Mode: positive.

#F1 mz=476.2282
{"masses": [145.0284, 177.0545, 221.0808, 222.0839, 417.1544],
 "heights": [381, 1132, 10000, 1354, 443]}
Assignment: Best ion formula, uncertain: C25H34NO8+. RT = 204 s

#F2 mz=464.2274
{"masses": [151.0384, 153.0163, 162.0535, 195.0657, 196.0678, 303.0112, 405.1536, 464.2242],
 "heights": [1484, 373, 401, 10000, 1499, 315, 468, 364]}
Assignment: Fragment formulas: 195.0657 C10H11O4+, 151.0384 C8H7O3+. Best ion formula, uncertain: C24H34NO8+. RT = 201 s

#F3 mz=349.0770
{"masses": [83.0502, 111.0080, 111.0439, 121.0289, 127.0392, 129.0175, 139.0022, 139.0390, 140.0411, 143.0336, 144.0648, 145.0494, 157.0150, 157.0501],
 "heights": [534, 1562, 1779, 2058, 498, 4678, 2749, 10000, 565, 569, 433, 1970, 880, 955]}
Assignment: Assigned ions: 145.0494 C6H9O4+, 139.0390 C7H7O3+, 129.0175 C5H5O4+, 121.0289 C7H5O2+. Best ion formula, uncertain: C13H17O11+. RT = 26 s

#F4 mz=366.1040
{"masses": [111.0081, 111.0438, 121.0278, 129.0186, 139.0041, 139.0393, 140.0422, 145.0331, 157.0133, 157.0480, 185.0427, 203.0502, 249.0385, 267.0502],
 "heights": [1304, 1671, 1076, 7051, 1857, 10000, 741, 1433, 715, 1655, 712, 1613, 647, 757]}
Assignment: Fragments with one fitting formula: 157.0133 C6H5O5+, 139.0393 C7H7O3+, 129.0186 C5H5O4+, 111.0438 C6H7O2+, 111.0081 C5H3O3+. RT = 25 s

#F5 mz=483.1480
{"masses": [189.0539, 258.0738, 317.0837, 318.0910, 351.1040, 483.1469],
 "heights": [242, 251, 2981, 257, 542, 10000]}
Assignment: Fragment formulas: 317.0837 C11H18NaO9+, 189.0539 C11H9O3+. Ion C20H28NaO12+, likely [M+Na]+ of C20H28O12; structure open. Likely class: Organooxygen compounds. RT = 196 s.
Possible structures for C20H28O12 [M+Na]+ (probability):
  0.11 Apiopaeonoside, COc1ccc(C(C)=O)c(OC2OC(COC3OCC(O)(CO)C3O)C(O)C(O)C2O)c1
  0.04 Paeonolide, COc1ccc(C(C)=O)c(OC2OC(COC3OCC(O)C(O)C3O)C(O)C(O)C2O)c1
  0.85 other

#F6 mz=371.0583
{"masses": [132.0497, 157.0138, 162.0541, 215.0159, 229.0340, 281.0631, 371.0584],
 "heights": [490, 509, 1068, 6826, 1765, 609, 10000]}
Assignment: Best ion formula, uncertain: C13H16NaO11+. This ion alone may not settle the call. RT = 24 s

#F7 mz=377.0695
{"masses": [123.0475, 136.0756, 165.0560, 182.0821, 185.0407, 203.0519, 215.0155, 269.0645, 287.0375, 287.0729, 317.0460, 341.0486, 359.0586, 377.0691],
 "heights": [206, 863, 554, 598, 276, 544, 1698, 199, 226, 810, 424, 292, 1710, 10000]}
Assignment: Fragment formulas: 359.0586 C12H16NaO11+, 215.0155 C6H8NaO7+, 203.0519 C6H12NaO6+. Ion C12H18NaO12+, likely [M+Na]+ of C12H18O12; structure open. RT = 20 s

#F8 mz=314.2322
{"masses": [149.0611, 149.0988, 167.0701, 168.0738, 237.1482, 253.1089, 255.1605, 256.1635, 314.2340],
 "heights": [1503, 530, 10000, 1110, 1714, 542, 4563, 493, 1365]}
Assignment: Best ion formula, uncertain: C17H32NO4+. RT = 178 s

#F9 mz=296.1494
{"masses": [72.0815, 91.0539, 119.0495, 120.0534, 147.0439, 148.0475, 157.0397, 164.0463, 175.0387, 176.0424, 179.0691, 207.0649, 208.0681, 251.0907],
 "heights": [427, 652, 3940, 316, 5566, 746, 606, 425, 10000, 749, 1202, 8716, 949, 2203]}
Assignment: Composition C15H22NO5+; not identified further. Likely class: Cinnamic acids and derivatives. RT = 189 s

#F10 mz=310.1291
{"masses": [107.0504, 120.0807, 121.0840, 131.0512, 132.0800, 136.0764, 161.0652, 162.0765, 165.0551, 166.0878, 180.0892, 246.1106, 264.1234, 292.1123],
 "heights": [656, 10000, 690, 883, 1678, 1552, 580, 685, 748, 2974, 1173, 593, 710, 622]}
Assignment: Composition C15H20NO6+; not identified further. Likely class: Carboxylic acids and derivatives. This scan alone may not settle the call. RT = 30 s.
Possible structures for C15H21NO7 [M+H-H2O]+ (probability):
  0.25 O=CC(NC(Cc1ccccc1)C(=O)O)C(O)C(O)C(O)CO
  0.75 other

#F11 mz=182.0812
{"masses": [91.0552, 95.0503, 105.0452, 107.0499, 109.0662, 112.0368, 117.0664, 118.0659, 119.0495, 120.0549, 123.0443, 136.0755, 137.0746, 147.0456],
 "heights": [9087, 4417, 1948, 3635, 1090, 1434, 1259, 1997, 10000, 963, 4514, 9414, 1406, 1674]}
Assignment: Ion C9H12NO3+, likely [M+H]+ of C9H11NO3; structure open. This scan alone may not settle the call. RT = 21 s

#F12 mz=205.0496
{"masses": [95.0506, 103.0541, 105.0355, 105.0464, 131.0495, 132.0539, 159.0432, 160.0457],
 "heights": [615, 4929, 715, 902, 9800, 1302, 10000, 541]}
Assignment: Composition C11H9O4+; not identified further. This ion alone may not settle the call. RT = 169 s

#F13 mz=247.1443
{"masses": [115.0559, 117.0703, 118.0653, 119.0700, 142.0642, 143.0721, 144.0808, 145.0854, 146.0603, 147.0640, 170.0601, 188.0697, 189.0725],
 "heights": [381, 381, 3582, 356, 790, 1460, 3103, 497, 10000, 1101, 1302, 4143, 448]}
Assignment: Best ion formula, uncertain: C14H19N2O2+. The call may need more than this one scan. RT = 78 s

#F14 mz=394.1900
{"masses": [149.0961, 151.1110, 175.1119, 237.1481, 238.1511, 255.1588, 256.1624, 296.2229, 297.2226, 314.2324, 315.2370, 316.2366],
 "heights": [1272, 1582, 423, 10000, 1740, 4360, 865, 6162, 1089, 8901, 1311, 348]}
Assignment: Ranked ion formulas (unconfirmed): C17H32NO7S+ (61% of fragment height). Neutral losses: SO3 to 314.2324. Fragments with one fitting formula: 149.0961 C10H13O+. RT = 176 s

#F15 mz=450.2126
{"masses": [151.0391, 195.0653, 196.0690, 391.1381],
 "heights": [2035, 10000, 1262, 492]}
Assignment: Fragments: 391.1381 C20H23O8+, 195.0653 C10H11O4+, 151.0391 C8H7O3+. Ion C23H32NO8+, likely [M]+ of C23H32NO8; structure open. Likely class: Benzene and substituted derivatives. RT = 181 s.
Possible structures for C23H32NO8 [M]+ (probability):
  0.20 COc1cc(C(O)C(CO)Oc2ccc(C(=O)OCC[N+](C)(C)C)cc2OC)ccc1O (in silico)
  0.80 other

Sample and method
Source given for the study: food metagenome
Instrument: maXis
Preparation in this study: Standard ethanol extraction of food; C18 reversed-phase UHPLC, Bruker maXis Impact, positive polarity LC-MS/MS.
Method: C18 RP-UHPLC, maXis Impact, positive LC-MS/MS
Material: Crackers_NS_as_to_sweet_or_nonsweet
Extract: ethanol
Project: GFOP - Food - Plate13 complex
Tags: Global FoodOmics, GFOP, food, complex foods, metabolome, microbiome
